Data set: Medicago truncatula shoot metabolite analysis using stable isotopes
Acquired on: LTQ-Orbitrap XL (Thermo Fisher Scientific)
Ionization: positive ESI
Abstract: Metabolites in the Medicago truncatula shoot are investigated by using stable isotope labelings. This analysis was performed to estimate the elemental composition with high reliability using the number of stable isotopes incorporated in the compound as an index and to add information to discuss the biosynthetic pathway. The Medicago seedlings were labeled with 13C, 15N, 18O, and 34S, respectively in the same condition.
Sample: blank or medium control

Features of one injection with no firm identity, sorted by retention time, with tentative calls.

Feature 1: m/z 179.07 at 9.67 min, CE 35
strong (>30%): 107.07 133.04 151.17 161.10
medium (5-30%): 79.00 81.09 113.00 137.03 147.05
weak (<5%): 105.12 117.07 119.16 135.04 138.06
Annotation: Best ion formula, uncertain: C10H11O3+. The call may need more than this one scan.

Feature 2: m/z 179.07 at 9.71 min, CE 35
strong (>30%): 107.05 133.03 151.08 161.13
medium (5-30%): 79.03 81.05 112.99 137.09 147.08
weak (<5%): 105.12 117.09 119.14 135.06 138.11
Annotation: Best ion formula, uncertain: C10H11O3+. The call may need more than this one scan.

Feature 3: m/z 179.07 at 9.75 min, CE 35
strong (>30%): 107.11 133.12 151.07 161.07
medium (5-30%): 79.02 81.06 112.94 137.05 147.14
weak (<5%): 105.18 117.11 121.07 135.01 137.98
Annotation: Best ion formula, uncertain: C10H11O3+. The call may need more than this one scan.

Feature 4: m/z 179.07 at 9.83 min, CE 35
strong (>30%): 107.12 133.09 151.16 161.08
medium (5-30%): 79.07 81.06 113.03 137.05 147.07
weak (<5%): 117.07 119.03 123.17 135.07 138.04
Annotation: Best ion formula, uncertain: C10H11O3+. The call may need more than this one scan.

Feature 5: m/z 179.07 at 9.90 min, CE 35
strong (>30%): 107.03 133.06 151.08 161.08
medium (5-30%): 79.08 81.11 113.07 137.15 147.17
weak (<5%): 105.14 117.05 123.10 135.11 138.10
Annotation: Best ion formula, uncertain: C10H11O3+. The call may need more than this one scan.

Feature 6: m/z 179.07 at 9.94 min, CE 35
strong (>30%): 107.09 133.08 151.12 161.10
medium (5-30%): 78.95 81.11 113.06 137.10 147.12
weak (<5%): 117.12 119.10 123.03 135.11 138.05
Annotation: Best ion formula, uncertain: C10H11O3+. The call may need more than this one scan.

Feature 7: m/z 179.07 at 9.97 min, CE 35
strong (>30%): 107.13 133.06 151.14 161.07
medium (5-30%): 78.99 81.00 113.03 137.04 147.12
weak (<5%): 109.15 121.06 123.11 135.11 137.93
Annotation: Best ion formula, uncertain: C10H11O3+. The call may need more than this one scan.

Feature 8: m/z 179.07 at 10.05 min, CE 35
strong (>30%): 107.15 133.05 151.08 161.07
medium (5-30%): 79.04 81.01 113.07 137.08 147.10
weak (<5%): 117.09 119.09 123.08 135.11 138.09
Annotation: Best ion formula, uncertain: C10H11O3+. The call may need more than this one scan.

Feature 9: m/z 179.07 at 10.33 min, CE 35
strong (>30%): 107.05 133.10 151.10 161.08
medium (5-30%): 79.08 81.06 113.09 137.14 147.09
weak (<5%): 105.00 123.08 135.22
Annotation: Best ion formula, uncertain: C10H11O3+. The call may need more than this one scan.

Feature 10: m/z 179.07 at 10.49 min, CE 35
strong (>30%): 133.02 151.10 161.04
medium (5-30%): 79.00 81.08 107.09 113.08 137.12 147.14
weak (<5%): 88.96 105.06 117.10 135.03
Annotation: Best ion formula, uncertain: C10H11O3+. The call may need more than this one scan.

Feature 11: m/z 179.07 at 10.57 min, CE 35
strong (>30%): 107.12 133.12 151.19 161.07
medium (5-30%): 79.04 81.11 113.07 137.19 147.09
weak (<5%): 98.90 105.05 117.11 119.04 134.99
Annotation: Best ion formula, uncertain: C10H11O3+. The call may need more than this one scan.

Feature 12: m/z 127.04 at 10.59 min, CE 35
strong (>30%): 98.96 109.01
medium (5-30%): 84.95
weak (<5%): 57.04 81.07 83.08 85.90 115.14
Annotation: Best ion formula, uncertain: C6H7O3+. The call may need more than this one scan.

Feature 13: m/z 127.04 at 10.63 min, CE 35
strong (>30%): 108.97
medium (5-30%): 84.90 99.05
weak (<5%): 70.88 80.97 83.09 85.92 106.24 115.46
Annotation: Best ion formula, uncertain: C6H7O3+. The call may need more than this one scan.

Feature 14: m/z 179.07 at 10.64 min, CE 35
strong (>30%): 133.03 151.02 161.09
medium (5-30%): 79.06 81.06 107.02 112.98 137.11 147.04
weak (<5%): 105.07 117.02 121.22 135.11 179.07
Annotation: Best ion formula, uncertain: C10H11O3+. The call may need more than this one scan.

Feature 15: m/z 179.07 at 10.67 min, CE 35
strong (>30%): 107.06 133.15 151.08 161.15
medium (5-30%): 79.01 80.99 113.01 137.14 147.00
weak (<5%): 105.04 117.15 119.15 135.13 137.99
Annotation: Best ion formula, uncertain: C10H11O3+. The call may need more than this one scan.
